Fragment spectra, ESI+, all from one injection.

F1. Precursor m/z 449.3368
74.0242[5%] C2H4NO2+
372.2892[100%] C24H38NO2+ (C2H7NO2 lost)
373.2923[4%]
390.2995[58%] C24H40NO3+ (C2H5NO lost)
Identity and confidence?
Best ion formula, uncertain: C26H45N2O4+. Observed at 598 s.

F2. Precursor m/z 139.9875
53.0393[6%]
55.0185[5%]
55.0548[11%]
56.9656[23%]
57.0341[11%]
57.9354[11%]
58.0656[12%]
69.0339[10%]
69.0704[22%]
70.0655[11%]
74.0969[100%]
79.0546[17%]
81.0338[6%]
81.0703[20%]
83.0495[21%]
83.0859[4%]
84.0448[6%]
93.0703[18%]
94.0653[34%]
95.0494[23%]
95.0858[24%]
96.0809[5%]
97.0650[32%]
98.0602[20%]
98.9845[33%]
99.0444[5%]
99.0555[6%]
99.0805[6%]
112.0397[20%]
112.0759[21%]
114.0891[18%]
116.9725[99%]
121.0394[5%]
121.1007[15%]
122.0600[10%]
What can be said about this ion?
Unknown. Observed at 599 s.

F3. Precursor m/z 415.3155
67.0549[7%] C5H7+
69.0704[11%] C5H9+
70.0657[38%] C4H8N+
72.0813[100%] C4H10N+
73.0653[9%] C4H9O+
81.0704[14%] C6H9+
89.1077[7%] C4H13N2+
95.0860[9%] C7H11+
98.0604[12%] C5H8NO+
107.0492[14%] C7H7O+
109.1016[7%] C8H13+
110.0599[11%] C6H8NO+
115.0865[9%] C5H11N2O+
127.0865[12%] C6H11N2O+
131.0491[13%] C9H7O+
145.0645[10%] C10H9O+
161.1324[7%] C12H17+
171.0800[14%] C12H11O+
185.0961[11%] C13H13O+
222.1488[7%] C13H20NO2+ (C9H23NO3 lost)
227.1783[8%]
239.1748[42%] C13H23N2O2+ (C9H20O3 lost)
240.1589[69%] C13H22NO3+ (C9H21NO2 lost)
255.1737[60%]
257.1854[84%] C13H25N2O3+ (C9H18O2 lost)
263.2008[8%]
272.2008[18%]
326.2475[22%] C22H32NO+ (H11NO4 lost)
339.2307[10%]
343.2737[37%] C22H35N2O+ (H8O4 lost)
344.2559[16%]
361.2842[35%] C22H37N2O2+ (3 H2O lost)
362.2678[16%] C22H36NO3+ (2 H2O + NH3 lost)
379.2950[34%] C22H39N2O3+ (2 H2O lost)
380.2787[11%] C22H38NO4+ (H2O + NH3 lost)
397.3058[32%] C22H41N2O4+ (H2O lost)
Identity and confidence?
C22H43N2O5+; most likely C22H42N2O5 as [M+H]+. No structure assigned. Observed at 599 s.

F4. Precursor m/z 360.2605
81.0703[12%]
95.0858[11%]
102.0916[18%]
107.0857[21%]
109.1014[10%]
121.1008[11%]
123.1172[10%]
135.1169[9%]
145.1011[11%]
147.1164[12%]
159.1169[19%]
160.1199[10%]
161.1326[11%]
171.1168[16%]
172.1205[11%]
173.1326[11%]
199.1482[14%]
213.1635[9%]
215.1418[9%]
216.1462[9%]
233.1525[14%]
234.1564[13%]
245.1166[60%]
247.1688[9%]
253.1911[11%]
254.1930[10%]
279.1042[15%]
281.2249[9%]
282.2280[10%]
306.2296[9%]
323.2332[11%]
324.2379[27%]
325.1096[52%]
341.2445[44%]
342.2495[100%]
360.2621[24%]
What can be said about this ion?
Mass differences fit H2O to 342.2495. Small ions: 161.1326 C12H17+, 159.1169 C12H15+, 147.1164 C11H15+, 145.1011 C11H13+, 135.1169 C10H15+, 123.1172 C9H15+, 121.1008 C9H13+, 109.1014 C8H13+, 107.0857 C8H11+, 102.0916 C5H12NO+, 95.0858 C7H11+, 81.0703 C6H9+. Observed at 599 s.

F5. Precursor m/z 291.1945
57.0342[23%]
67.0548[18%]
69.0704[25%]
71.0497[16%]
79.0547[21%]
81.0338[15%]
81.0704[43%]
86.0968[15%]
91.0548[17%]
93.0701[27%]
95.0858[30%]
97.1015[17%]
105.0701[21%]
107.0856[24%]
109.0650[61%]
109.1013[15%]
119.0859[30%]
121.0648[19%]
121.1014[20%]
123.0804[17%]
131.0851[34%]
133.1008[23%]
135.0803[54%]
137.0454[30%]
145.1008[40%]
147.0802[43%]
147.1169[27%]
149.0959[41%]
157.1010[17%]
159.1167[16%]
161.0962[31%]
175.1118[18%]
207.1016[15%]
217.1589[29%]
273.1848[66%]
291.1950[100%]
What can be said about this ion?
Mass differences fit H2O to 273.1848. Small ions: 159.1167 C12H15+, 157.1010 C12H13+, 149.0959 C10H13O+, 147.1169 C11H15+, 145.1008 C11H13+, 135.0803 C9H11O+, 133.1008 C10H13+, 131.0851 C10H11+, 123.0804 C8H11O+, 121.1014 C9H13+, 121.0648 C8H9O+, 119.0859 C9H11+, 109.1013 C8H13+, 109.0650 C7H9O+, 107.0856 C8H11+, 105.0701 C8H9+, 97.1015 C7H13+, 95.0858 C7H11+, 93.0701 C7H9+, 86.0968 C5H12N+, 81.0338 C5H5O+, 79.0547 C6H7+. Observed at 600 s.

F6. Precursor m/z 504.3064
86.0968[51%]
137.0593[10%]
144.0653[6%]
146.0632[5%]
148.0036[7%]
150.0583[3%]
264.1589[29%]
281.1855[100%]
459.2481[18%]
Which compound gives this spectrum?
Small ions: 144.0653 C6H10NO3+, 86.0968 C5H12N+. Observed at 601 s.

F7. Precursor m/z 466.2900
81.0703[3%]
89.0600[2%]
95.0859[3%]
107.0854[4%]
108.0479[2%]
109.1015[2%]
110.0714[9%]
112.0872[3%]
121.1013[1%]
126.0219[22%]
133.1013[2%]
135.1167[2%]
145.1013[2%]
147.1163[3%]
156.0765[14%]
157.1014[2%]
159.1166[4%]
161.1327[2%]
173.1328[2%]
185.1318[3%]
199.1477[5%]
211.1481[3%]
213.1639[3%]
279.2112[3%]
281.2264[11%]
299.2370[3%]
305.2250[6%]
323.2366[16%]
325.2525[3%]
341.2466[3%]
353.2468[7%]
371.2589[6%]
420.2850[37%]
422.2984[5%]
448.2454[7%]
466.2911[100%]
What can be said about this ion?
Mass differences fit CH2O2 to 420.2850. Small ions: 173.1328 C13H17+, 161.1327 C12H17+, 159.1166 C12H15+, 157.1014 C12H13+, 156.0765 C6H10N3O2+, 147.1163 C11H15+, 145.1013 C11H13+, 135.1167 C10H15+, 133.1013 C10H13+, 112.0872 C5H10N3+, 110.0714 C5H8N3+, 109.1015 C8H13+, 107.0854 C8H11+, 95.0859 C7H11+, 89.0600 C4H9O2+, 81.0703 C6H9+. Observed at 601 s.

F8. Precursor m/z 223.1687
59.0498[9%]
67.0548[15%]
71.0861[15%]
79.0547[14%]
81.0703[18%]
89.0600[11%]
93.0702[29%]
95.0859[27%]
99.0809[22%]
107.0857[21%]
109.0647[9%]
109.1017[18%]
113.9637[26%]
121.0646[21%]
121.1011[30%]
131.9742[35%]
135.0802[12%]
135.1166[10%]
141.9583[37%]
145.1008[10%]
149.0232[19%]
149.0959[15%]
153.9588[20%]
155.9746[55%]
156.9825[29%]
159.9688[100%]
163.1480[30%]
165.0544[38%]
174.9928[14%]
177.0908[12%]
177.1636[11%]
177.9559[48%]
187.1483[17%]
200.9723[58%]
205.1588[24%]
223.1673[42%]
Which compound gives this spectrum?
Best ion formula, uncertain: C14H23O2+. Much of the strong signal is not assigned to this ion. Observed at 602 s.

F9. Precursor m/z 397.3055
67.0548[4%] C5H7+
70.0656[13%] C4H8N+
72.0813[60%] C4H10N+
81.0704[14%] C6H9+
83.0861[7%] C6H11+
84.0812[23%] C5H10N+
89.1077[8%] C4H13N2+
95.0860[8%] C7H11+
107.0856[4%] C8H11+
109.1012[8%] C8H13+
119.0858[4%]
121.0647[21%] C8H9O+
121.1014[4%] C9H13+
123.1169[8%] C9H15+
126.0917[8%] C7H12NO+
131.0854[4%]
133.1012[4%] C10H13+
145.1011[7%] C11H13+
149.1323[7%] C11H17+
151.0756[8%] C9H11O2+
175.0755[8%] C11H11O2+
215.1434[8%] C15H19O+ (C7H22N2O3 lost)
227.1788[9%]
245.1910[16%]
255.1743[14%]
272.1276[48%]
272.2012[7%]
273.1844[30%]
290.2106[14%]
344.2573[69%]
361.2843[100%] C22H37N2O2+ (2 H2O lost)
361.3275[4%]
362.2681[8%] C22H36NO3+ (H2O + NH3 lost)
379.2519[5%]
379.2953[58%] C22H39N2O3+ (H2O lost)
397.3073[19%] C22H41N2O4+ (precursor)
Annotation?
C22H41N2O4+; most likely C22H40N2O4 as [M+H]+. No structure assigned. Observed at 602 s.

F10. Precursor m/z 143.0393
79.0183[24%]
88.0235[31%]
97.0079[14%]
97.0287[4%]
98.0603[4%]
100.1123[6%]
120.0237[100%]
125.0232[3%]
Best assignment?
Unassigned. Observed at 602 s.

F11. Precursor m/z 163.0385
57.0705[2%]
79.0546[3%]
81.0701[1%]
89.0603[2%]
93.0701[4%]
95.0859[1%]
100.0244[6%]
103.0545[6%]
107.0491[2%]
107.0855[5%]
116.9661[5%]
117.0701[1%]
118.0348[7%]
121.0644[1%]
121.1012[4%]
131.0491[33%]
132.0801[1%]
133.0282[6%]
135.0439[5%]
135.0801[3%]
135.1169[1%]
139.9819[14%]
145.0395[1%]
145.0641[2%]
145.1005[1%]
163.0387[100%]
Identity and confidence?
The ion is C9H7O3+. Observed at 603 s.

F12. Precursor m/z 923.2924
248.0651[100%] C11H13NaO5+•
249.0730[12%] C11H14NaO5+
441.1149[4%] C21H22NaO9+
443.1291[5%]
473.1412[86%] C22H26NaO10+
What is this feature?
Best ion formula, uncertain: C44H52NaO20+. Observed at 603 s.

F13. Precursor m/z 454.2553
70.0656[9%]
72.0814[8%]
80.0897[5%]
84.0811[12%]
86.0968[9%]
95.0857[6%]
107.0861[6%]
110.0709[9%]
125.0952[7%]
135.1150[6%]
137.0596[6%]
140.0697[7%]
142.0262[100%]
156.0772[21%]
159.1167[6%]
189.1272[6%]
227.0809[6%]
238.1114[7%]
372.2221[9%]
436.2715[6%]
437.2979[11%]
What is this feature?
Small ions: 159.1167 C12H15+, 156.0772 C6H10N3O2+, 137.0596 C8H9O2+, 110.0709 C5H8N3+, 95.0857 C7H11+, 86.0968 C5H12N+, 84.0811 C5H10N+, 70.0656 C4H8N+. Observed at 604 s.

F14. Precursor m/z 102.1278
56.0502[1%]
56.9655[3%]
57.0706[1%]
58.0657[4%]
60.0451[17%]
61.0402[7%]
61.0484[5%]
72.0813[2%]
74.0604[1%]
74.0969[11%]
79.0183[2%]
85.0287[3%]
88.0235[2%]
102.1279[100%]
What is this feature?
C6H16N+; most likely C6H15N as [M+H]+. No structure assigned. Observed at 604 s.

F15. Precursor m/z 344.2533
72.0813[45%] C4H10N+
86.0968[100%] C5H12N+
132.1019[4%]
158.0964[6%] C11H12N+ (C6H22N2O4 lost)
185.1647[96%] C10H21N2O+ (C7H13NO3 lost)
213.1594[14%] C11H21N2O2+ (C6H13NO2 lost)
231.1694[5%] C11H23N2O3+ (C6H11NO lost)
245.1856[12%] C12H25N2O3+ (C5H9NO lost)
What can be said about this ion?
[M+H]+ of C17H33N3O4; a weak lead is Val-Leu-Ile, CCC(C)C(NC(=O)C(CC(C)C)NC(=O)C(N)C(C)C)C(=O)O or something close to it. Observed at 604 s.
Candidates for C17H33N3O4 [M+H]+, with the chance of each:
Val-Ile-Ile, CCC(C)C(NC(=O)C(NC(=O)C(N)C(C)C)C(C)CC)C(=O)O 0.06
Val-Ile-Leu, CCC(C)C(NC(=O)C(N)C(C)C)C(=O)NC(CC(C)C)C(=O)O 0.04
Val-Leu-Ile, CCC(C)C(NC(=O)C(CC(C)C)NC(=O)C(N)C(C)C)C(=O)O 0.03
other 0.87

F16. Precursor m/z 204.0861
60.0451[18%] C2H6NO+ (C6H8O4 lost)
61.0291[4%] C2H5O2+ (C6H9NO3 lost)
84.0448[39%] C4H6NO+ (C4H8O4 lost)
96.0446[3%]
97.0286[3%]
98.0604[4%] C5H8NO+ (C3H6O4 lost)
102.0552[3%]
126.0549[100%] C6H8NO2+ (C2H6O3 lost)
138.0549[29%] C7H8NO2+ (CH6O3 lost)
139.9819[6%]
142.1588[3%]
144.0656[13%] C6H10NO3+ (C2H4O2 lost)
144.0806[43%]
145.0841[33%]
149.0232[18%]
162.0757[7%] C6H12NO4+ (C2H2O lost)
168.0650[6%] C8H10NO3+ (2 H2O lost)
186.0761[9%] C8H12NO4+ (H2O lost)
204.0862[10%] C8H14NO5+ (precursor)
Which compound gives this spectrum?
Likely N-acetylglucosamine, CC(=O)NC1C(O)OC(CO)C(O)C1O or a close isomer (C8H15NO6, [M+H-H2O]+). Observed at 604 s.
Candidates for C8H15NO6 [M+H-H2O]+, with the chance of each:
N-acetylglucosamine, CC(=O)NC1C(O)OC(CO)C(O)C1O 0.22
N-Acetyl-D-Mannosamine, CC(=O)NC(C=O)C(O)C(O)C(O)CO 0.05
other 0.73

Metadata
Species: Mus musculus
Treatment: high-fat diet
Project: The effect of Hyperoside in High-fat Fed mus on Metabolism
Keywords: hyperin, intestinal flora, transcriptomics, metabolomics
